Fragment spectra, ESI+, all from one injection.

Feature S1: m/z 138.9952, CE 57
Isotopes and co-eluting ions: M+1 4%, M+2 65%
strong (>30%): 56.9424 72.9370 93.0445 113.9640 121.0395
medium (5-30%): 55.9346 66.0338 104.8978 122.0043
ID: Likely inorganic or metal-containing ion. This scan alone may not settle the call. Estimated probability 0.78. Retention 226 s.

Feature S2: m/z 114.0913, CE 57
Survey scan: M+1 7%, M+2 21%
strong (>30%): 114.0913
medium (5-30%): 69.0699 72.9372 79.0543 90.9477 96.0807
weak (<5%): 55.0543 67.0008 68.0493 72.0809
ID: Losses from the precursor: H2O to 96.0807, H2O + NH3 to 79.0543, C2H2O to 72.0809, CH3NO to 69.0699. Tentatively Caprolactam, OC1=NCCCCC1 (C6H11NO, [M+H]+). Estimated probability 0.65. Retention 226 s.
Candidates, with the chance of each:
Caprolactam, OC1=NCCCCC1 as [M+H]+ 0.65
Aminocaproic acid, NCCCCCC(=O)O as [M+H-H2O]+ 0.04
other 0.31

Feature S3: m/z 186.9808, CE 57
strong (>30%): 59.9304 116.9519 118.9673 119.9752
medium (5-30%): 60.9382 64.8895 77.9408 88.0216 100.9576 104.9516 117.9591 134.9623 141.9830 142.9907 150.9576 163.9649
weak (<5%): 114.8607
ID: Likely inorganic or metal-containing ion. Estimated probability 0.80. Retention 226 s.

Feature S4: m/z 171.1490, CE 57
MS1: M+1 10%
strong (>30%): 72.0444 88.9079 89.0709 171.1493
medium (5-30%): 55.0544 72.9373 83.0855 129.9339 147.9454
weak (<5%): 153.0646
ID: Likely 3-Cyclohexyl-1,1-dimethylurea, CN(C)C(=O)NC1CCCCC1 (C9H18N2O, [M+H]+). Estimated probability 0.71. Retention 227 s.
Candidates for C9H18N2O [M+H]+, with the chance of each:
3-Cyclohexyl-1,1-dimethylurea, CN(C)C(=O)NC1CCCCC1 0.71
other 0.29

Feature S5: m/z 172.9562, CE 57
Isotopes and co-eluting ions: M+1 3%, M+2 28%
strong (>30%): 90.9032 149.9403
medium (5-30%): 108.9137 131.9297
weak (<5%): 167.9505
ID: Likely inorganic or metal-containing ion. Estimated probability 0.80. Retention 227 s.

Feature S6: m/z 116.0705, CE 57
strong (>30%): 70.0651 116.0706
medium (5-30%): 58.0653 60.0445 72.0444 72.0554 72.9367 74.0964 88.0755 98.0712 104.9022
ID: Losses from the precursor: CO to 88.0755, CH2O2 to 70.0651. [M+H]+ of C5H9NO2; a weak lead is Proline, O=C(O)C1CCCN1 or something close to it. Estimated probability 0.53. Retention 227 s.
Candidates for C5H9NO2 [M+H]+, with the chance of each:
Proline, O=C(O)C1CCCN1 0.37
other 0.63

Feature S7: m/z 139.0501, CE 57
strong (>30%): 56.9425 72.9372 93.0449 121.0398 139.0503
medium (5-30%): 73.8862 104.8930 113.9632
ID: Losses from the precursor: H2O to 121.0398, CH2O2 to 93.0449. C6H7N2O2+; most likely C6H6N2O2 as [M+H]+. No structure assigned. The spectrum may be mixed. Retention 227 s.

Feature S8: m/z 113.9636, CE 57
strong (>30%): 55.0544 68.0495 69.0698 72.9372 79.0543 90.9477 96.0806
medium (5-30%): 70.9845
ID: Probably not a sample metabolite as such: iron adduct ion, FeC2H4NO+. Estimated probability 0.97. The spectrum may be mixed. Retention 227 s.

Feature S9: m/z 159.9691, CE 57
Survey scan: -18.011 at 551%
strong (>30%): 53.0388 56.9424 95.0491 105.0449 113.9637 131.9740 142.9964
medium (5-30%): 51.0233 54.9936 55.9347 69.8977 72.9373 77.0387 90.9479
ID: Probably not a sample metabolite as such: iron adduct ion, FeC3H6NO3+. Estimated probability 0.97. Retention 228 s.

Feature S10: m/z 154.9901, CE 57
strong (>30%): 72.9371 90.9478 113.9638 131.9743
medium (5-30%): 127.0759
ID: Likely inorganic or metal-containing ion. Estimated probability 0.80. Retention 228 s.

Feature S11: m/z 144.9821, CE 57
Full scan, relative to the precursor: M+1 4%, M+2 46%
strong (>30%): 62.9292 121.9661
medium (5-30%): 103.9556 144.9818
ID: Likely inorganic or metal-containing ion. Estimated probability 0.80. Retention 228 s.

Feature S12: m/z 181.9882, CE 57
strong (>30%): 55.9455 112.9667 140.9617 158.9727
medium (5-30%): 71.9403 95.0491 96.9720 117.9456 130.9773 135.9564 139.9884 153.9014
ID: Likely inorganic or metal-containing ion. Estimated probability 0.80. Retention 228 s.

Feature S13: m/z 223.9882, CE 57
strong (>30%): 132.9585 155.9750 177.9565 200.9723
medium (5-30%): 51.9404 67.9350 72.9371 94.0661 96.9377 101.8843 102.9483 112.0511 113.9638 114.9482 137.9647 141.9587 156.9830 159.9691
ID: Likely inorganic or metal-containing ion. Estimated probability 0.80. Retention 228 s.

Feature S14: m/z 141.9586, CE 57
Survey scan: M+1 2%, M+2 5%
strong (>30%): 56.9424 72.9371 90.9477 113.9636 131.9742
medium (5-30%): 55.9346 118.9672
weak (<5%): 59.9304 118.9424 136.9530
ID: Likely inorganic or metal-containing ion. Estimated probability 0.80. Retention 228 s.

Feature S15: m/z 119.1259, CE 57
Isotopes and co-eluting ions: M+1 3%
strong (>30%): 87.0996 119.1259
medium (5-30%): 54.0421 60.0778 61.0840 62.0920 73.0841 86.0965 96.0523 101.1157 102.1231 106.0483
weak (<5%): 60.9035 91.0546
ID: Losses from the precursor: CH4O to 87.0996. Ion formula C6H16NO+; adduct and structure open. What was isolated is the M+1 isotope of that ion. Retention 228 s.

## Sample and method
MS platform: Thermo Q Exactive HF hybrid Orbitrap
Run type: blank
Dataset: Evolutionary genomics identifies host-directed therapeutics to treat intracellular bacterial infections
